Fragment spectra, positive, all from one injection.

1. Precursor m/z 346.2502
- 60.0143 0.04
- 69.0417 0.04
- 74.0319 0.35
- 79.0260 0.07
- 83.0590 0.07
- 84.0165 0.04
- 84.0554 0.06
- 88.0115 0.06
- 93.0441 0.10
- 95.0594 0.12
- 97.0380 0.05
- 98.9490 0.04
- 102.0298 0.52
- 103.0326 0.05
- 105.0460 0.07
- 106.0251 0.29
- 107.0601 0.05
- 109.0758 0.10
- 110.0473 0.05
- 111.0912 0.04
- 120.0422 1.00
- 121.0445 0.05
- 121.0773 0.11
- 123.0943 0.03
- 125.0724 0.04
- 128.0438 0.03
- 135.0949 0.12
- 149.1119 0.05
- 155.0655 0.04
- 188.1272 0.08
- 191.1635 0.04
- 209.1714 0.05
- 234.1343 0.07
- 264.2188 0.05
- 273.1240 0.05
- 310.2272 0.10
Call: Neutral losses: 2 H2O to 310.2272. Small ions: 109.0758 C6H9N2+, 107.0601 C6H7N2+, 84.0554 C3H6N3+. No formula scored well. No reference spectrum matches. Observed at 4.0 min.

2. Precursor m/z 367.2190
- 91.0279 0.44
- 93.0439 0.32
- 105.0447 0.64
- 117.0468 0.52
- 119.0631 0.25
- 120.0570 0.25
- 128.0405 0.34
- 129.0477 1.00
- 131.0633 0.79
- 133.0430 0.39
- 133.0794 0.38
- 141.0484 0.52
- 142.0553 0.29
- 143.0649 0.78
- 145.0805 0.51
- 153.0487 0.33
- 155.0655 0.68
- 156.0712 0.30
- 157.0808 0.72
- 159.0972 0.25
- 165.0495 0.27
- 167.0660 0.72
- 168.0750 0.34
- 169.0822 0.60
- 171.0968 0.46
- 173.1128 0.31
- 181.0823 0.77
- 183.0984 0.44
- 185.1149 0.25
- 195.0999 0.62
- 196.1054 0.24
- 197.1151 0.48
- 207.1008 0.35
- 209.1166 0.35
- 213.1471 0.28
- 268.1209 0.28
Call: Small ions: 105.0447 C6H5N2+. No formula scored well. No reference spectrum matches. Observed at 4.2 min.

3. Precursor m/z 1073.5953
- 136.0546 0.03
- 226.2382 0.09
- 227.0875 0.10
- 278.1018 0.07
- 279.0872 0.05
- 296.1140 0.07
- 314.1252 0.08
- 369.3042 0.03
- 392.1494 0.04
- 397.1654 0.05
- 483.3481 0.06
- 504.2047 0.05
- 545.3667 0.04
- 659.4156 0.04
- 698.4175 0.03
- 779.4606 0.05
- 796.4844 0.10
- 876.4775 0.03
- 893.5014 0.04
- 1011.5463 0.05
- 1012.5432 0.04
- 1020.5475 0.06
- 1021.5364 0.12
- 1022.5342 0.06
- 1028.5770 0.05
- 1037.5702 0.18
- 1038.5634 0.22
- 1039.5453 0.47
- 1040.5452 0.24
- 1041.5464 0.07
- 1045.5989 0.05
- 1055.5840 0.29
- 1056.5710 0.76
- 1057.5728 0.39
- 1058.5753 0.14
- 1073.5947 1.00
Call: Neutral losses: H2O to 1055.5840, 2 H2O to 1037.5702. No formula scored well. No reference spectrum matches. Observed at 4.6 min.

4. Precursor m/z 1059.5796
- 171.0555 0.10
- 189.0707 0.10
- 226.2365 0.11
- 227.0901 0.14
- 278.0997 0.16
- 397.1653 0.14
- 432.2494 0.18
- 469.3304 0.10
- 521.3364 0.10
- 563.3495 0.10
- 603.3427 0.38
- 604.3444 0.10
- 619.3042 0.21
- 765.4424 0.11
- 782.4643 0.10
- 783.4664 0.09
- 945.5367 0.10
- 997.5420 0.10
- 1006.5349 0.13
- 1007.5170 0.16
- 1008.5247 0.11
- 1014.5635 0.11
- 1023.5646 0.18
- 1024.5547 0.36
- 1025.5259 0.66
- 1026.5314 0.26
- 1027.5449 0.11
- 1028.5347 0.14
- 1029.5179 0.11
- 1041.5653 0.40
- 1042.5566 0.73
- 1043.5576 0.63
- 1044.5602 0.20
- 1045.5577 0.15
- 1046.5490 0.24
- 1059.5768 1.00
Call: Neutral losses: H2O to 1041.5653, CH5N to 1028.5347. No formula scored well. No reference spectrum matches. Observed at 4.5 min.

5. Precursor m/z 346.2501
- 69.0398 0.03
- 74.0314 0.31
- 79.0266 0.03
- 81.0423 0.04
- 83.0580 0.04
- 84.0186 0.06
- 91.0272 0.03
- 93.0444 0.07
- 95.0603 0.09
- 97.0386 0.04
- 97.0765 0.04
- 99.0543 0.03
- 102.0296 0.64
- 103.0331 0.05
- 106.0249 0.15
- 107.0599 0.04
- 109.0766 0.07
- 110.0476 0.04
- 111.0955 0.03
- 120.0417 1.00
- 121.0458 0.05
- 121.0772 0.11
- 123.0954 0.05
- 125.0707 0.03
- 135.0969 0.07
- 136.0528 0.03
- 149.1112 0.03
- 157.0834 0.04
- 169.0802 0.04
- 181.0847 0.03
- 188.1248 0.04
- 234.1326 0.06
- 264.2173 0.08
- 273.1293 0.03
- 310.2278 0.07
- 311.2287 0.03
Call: Small ions: 109.0766 C6H9N2+, 95.0603 C5H7N2+, 93.0444 C5H5N2+. No formula scored well. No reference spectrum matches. Observed at 4.0 min.

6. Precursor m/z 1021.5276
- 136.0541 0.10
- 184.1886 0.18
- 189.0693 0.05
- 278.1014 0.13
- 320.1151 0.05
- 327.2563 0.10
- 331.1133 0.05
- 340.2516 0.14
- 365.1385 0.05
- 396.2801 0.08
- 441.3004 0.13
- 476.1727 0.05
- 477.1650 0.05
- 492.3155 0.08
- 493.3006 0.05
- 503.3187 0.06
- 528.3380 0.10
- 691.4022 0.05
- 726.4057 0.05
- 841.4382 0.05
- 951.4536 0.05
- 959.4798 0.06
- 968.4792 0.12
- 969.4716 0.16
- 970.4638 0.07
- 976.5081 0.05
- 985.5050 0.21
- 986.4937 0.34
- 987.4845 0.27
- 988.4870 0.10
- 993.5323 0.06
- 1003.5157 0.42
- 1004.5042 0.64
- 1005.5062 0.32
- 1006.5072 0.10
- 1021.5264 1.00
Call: Neutral losses: H2O to 1003.5157, 2 H2O to 985.5050. No formula scored well. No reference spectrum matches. Observed at 4.0 min.

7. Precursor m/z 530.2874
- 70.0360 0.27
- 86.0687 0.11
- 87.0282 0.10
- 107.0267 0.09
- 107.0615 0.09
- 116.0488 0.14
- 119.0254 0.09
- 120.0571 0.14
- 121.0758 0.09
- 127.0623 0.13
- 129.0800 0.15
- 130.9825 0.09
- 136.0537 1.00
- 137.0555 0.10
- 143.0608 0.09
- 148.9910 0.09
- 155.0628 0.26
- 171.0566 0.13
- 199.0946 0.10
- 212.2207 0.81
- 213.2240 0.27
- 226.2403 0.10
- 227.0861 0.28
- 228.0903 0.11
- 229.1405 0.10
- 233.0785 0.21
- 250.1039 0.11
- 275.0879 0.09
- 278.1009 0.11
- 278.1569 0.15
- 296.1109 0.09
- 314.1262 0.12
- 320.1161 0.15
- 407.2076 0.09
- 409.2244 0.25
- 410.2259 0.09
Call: Small ions: 143.0608 C9H7N2+, 121.0758 C7H9N2+. No formula scored well. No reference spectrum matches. Observed at 4.5 min.

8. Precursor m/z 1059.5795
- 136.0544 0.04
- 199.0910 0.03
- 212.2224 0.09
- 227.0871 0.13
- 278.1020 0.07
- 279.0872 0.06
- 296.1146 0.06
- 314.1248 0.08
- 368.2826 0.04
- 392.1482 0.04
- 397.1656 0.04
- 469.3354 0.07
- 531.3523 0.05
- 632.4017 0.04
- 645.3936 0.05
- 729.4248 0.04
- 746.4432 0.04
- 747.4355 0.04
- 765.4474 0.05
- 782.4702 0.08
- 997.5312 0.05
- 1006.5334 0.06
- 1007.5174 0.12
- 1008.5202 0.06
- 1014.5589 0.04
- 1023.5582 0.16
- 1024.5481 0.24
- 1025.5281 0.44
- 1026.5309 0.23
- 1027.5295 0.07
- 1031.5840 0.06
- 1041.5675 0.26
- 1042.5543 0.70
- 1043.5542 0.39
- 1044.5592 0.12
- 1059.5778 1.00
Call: Neutral losses: H2O to 1041.5675, 2 H2O to 1023.5582. No formula scored well. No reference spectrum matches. Observed at 4.4 min.

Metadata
Species: Staphylococcus sp.
Acquired on: impact HD
Study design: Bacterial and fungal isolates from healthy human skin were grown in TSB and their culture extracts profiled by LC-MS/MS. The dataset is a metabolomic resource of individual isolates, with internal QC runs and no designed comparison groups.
Medium: TSB
Setting: human skin isolate
Material: culture extract of skin isolate
Extract: SPE HLB, 100% MeOH elution
Dataset: Human Skin Microbiome Isolates
